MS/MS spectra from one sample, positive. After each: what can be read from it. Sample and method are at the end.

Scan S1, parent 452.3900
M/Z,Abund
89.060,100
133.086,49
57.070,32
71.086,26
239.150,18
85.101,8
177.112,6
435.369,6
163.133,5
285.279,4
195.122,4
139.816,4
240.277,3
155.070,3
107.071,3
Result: Low-mass fragments fit 163.133 C8H19O3+, 89.060 C4H9O2+, 85.101 C6H13+, 71.086 C5H11+, 57.070 C4H9+. Eluted at 655 s.

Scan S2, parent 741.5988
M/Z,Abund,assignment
95.085,100,C7H11+
81.070,81,C6H9+
67.055,67,C5H7+
601.521,53,C39H69O4+
69.070,52,C5H9+
71.086,50,C5H11+
741.601,48,C45H82NaO6+ (precursor)
109.101,47,C8H13+
57.070,46,C4H9+
83.086,39,C6H11+
135.117,34,C10H15+
93.070,32,C7H9+
121.101,32,C9H13+
97.101,31,C7H13+
437.362,28,
107.085,26,C8H11+
99.080,24,C6H11O+
55.055,21,C4H7+
79.054,20,C6H7+
459.347,19,C29H47O4+
91.054,9,C7H7+
123.116,9,C9H15+
Result: Ion formula probably C45H82NaO6+. Eluted at 638 s.

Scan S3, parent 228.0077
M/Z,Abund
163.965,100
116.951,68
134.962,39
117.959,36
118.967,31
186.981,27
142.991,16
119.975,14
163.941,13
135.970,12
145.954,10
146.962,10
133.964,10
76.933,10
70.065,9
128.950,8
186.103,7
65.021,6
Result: Reads as inorganic or metal-containing ion. (p = 0.80). Eluted at 361 s.

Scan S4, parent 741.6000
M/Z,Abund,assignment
71.086,100,C5H11+
57.070,98,C4H9+
95.086,92,C7H11+
81.070,64,C6H9+
85.101,55,C6H13+
495.440,53,
467.409,52,
109.101,47,C8H13+
83.086,45,C6H11+
741.601,38,C45H82NaO6+ (precursor)
67.055,34,C5H7+
97.101,32,C7H13+
69.070,32,C5H9+
468.413,23,
496.446,23,
123.117,21,C9H15+
523.471,18,
99.081,16,C6H11O+
439.378,15,
55.055,13,C4H7+
437.364,13,C27H49O4+
524.477,12,
Result: Ion formula probably C45H82NaO6+. Eluted at 682 s.

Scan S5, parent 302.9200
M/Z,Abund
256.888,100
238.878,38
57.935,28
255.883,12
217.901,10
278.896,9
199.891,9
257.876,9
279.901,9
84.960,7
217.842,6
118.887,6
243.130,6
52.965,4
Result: Reads as inorganic or metal-containing ion. (p = 0.80). Eluted at 360 s.

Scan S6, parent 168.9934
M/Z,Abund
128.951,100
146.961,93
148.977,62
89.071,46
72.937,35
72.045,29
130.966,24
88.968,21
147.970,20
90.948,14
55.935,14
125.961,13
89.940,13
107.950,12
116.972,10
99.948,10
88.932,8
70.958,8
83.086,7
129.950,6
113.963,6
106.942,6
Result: Reads as inorganic or metal-containing ion. (p = 0.80). Eluted at 359 s.

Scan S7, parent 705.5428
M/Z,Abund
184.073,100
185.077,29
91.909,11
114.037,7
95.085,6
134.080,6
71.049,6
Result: Low-mass fragments fit 95.085 C7H11+, 71.049 C4H7O+. Eluted at 647 s.

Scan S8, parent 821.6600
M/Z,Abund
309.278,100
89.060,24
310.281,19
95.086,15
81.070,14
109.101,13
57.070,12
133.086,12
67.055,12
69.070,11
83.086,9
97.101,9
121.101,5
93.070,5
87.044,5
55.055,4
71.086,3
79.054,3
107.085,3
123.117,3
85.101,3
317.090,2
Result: Low-mass fragments fit 121.101 C9H13+, 109.101 C8H13+, 97.101 C7H13+, 95.086 C7H11+, 93.070 C7H9+, 89.060 C4H9O2+, 83.086 C6H11+, 81.070 C6H9+, 69.070 C5H9+, 67.055 C5H7+, 57.070 C4H9+. Eluted at 710 s.

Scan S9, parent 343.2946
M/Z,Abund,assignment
240.232,100,C15H30NO+
184.072,27,
256.882,19,
241.236,7,
238.871,6,
264.268,6,C18H34N+ (CH5NO3 lost)
84.960,6,
95.086,6,C7H11+
57.070,5,C4H9+
83.953,4,
149.987,4,
279.812,4,
73.877,3,
51.901,3,
Result: Ion formula probably C19H39N2O3+. A better scan would help confirm this. (p = 0.87). Eluted at 622 s.

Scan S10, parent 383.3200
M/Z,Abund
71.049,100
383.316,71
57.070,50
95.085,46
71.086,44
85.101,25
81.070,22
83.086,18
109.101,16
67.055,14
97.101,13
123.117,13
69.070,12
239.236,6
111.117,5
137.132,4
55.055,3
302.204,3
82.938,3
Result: Low-mass fragments fit 123.117 C9H15+, 109.101 C8H13+, 97.101 C7H13+, 95.085 C7H11+, 85.101 C6H13+, 83.086 C6H11+, 81.070 C6H9+, 71.086 C5H11+, 71.049 C4H7O+, 69.070 C5H9+, 67.055 C5H7+, 57.070 C4H9+. Eluted at 666 s.

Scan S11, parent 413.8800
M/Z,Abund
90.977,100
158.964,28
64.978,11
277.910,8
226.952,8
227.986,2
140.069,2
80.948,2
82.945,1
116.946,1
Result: Reads as inorganic or metal-containing ion. (p = 0.80). Eluted at 351 s.

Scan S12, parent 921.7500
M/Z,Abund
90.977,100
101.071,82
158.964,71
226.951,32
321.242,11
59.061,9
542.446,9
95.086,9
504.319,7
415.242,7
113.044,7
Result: Low-mass fragments fit 101.071 C4H9N2O+, 95.086 C7H11+, 59.061 C2H7N2+. Eluted at 334 s.

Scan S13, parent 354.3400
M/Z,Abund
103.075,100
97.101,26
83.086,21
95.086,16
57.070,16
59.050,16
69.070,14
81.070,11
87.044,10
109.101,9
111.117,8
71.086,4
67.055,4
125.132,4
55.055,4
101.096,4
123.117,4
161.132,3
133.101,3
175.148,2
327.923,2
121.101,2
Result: Low-mass fragments fit 111.117 C8H15+, 109.101 C8H13+, 97.101 C7H13+, 95.086 C7H11+, 87.044 C4H7O2+, 83.086 C6H11+, 81.070 C6H9+, 69.070 C5H9+, 59.050 C3H7O+, 57.070 C4H9+. Eluted at 642 s.

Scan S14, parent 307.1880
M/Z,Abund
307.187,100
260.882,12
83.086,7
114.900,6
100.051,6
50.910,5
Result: Ion formula probably C16H28NaO4+. This ion alone may not settle the call. Eluted at 635 s.

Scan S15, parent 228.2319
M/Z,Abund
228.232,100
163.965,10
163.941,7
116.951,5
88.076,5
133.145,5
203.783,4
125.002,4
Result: Ion formula probably C14H30NO+. Eluted at 614 s.

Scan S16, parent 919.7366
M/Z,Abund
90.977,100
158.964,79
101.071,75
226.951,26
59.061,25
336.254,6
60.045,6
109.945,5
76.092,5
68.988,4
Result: Low-mass fragments fit 101.071 C4H9N2O+, 60.045 C2H6NO+, 59.061 C2H7N2+. Eluted at 335 s.

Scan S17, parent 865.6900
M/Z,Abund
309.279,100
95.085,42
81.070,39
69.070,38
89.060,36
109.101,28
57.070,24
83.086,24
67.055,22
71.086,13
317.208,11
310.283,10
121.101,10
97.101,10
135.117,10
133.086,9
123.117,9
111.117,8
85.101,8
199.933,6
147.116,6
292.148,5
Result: Low-mass fragments fit 147.116 C11H15+, 135.117 C10H15+, 133.086 C6H13O3+, 123.117 C9H15+, 121.101 C9H13+, 111.117 C8H15+, 109.101 C8H13+, 97.101 C7H13+, 95.085 C7H11+, 89.060 C4H9O2+, 85.101 C6H13+, 83.086 C6H11+, 81.070 C6H9+, 71.086 C5H11+, 69.070 C5H9+, 67.055 C5H7+, 57.070 C4H9+. Eluted at 683 s.

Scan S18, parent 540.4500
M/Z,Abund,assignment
89.060,100,
133.086,48,
71.086,20,C5H11+
57.070,20,C4H9+
477.110,19,
85.101,11,C6H13+
177.112,8,
73.065,7,C4H9O+
404.984,6,
427.085,5,
386.763,5,
59.896,4,
97.000,4,
69.070,4,C5H9+
Result: [M+NH4]+ of C28H58O8; a weak lead is CCCCCCCCCCCCCCOCCOCCOCCOCCOCCOCCOCCO or something close to it. Likely class: Organooxygen compounds. (p = 0.60). Eluted at 655 s.
Possible structures for C28H58O8 [M+NH4]+ (probability): CCCCCCCCCCCCCCOCCOCCOCCOCCOCCOCCOCCO (60%) | something else (40%)

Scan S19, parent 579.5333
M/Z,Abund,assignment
57.070,100,C4H9+
71.086,84,C5H11+
95.086,83,C7H11+
85.101,55,C6H13+
579.535,49,C37H71O4+ (precursor)
81.070,48,C6H9+
83.086,32,C6H11+
97.101,31,C7H13+
109.101,31,C8H13+
69.070,26,C5H9+
123.117,25,C9H15+
67.055,25,C5H7+
111.117,13,C8H15+
55.055,13,C4H7+
470.160,4,
447.342,4,
137.133,4,C10H17+
96.089,4,
161.964,3,
142.870,3,
267.267,3,
239.099,3,
Result: Ion C37H71O4+, likely [M+H-H2O]+ of C37H72O5; structure open. Likely class: Glycerolipids. (p = 0.86). Eluted at 664 s.

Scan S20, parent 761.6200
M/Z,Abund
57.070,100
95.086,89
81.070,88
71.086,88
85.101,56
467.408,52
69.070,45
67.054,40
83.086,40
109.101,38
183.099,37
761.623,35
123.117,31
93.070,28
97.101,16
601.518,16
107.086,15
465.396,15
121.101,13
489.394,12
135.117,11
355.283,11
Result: Low-mass fragments fit 135.117 C10H15+, 123.117 C9H15+, 121.101 C9H13+, 109.101 C8H13+, 107.086 C8H11+, 97.101 C7H13+, 95.086 C7H11+, 93.070 C7H9+, 85.101 C6H13+, 83.086 C6H11+, 81.070 C6H9+, 71.086 C5H11+, 69.070 C5H9+, 67.054 C5H7+, 57.070 C4H9+. Eluted at 685 s.

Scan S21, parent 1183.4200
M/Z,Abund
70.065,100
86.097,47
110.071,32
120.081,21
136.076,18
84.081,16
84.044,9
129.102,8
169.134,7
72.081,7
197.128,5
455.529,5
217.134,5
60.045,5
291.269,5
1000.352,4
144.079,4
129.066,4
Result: Low-mass fragments fit 169.134 C9H17N2O+, 136.076 C8H10NO+, 120.081 C8H10N+, 110.071 C5H8N3+, 86.097 C5H12N+, 84.081 C5H10N+, 84.044 C4H6NO+, 72.081 C4H10N+, 70.065 C4H8N+. Eluted at 615 s.

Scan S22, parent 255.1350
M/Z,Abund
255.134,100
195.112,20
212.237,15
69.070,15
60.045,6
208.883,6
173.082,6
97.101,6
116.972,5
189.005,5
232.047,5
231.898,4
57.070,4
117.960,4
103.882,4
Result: Low-mass fragments fit 97.101 C7H13+, 69.070 C5H9+, 60.045 C2H6NO+, 57.070 C4H9+. Eluted at 354 s.

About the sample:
MS platform: Q Exactive
Method: C18 RP-UHPLC positive, Q Exactive
Run type: blank
Project: cheese cultures - Jan 2018
